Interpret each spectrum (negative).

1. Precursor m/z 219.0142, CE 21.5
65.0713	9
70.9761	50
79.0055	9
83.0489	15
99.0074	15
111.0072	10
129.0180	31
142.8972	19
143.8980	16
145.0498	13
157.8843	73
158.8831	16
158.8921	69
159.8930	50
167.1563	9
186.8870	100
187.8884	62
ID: Likely inorganic or metal-containing ion. Estimated probability 0.80. The spectrum may be mixed. RT 26.2 min.

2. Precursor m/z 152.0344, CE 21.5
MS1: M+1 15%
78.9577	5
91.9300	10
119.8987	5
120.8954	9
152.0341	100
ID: Likely inorganic or metal-containing ion. A better scan would help confirm this. Estimated probability 0.78. RT 26.2 min.

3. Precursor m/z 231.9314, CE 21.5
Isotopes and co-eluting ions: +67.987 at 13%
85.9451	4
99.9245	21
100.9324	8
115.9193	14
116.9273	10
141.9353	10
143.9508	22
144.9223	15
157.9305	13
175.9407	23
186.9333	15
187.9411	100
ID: Likely inorganic or metal-containing ion. Estimated probability 0.80. RT 26.2 min.

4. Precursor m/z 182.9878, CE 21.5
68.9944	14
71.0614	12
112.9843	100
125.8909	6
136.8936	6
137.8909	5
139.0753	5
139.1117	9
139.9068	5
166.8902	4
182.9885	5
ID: Likely inorganic or metal-containing ion. Estimated probability 0.80. The spectrum may be mixed. RT 26.2 min.

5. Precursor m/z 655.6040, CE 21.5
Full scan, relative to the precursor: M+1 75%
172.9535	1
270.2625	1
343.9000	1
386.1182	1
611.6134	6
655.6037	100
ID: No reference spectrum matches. Tentative formulas, best first: C44H79O3- (score 0.41, explains 45%). Mass differences fit CO2 to 611.6134. RT 26.2 min.

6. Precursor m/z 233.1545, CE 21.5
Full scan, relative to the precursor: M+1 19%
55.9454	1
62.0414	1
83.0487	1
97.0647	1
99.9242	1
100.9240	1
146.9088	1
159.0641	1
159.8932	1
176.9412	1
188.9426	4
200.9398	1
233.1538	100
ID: Likely inorganic or metal-containing ion. A better scan would help confirm this. Estimated probability 0.78. RT 26.2 min.

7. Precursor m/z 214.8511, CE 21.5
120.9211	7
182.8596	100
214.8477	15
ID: Likely inorganic or metal-containing ion. Estimated probability 0.80. The spectrum may be mixed. RT 26.2 min.

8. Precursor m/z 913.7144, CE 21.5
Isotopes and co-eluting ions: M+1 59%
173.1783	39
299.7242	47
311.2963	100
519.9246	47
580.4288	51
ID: [M+HCOO]- of C55H96O7; probably CCCCCCCCCCCCCCCCCCCC(=O)OCC1OC(OC2CCC3(C)C(=CCC4C3CCC3(C)C(C(C)C=CC(CC)C(C)C)CCC43)C2)C(O)C(O)C1O or a near isomer. RT 26.3 min.

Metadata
Source: Solanum lycopersicum
MS platform: Thermo Q Exactive Plus Orbitrap
This injection: material: roots; method: C30 reversed phase, negative mode; strain: Moneymaker; treatment: hypoxia (48 h waterlogging); extract: isopropanol/chloroform/methanol lipid extraction
Data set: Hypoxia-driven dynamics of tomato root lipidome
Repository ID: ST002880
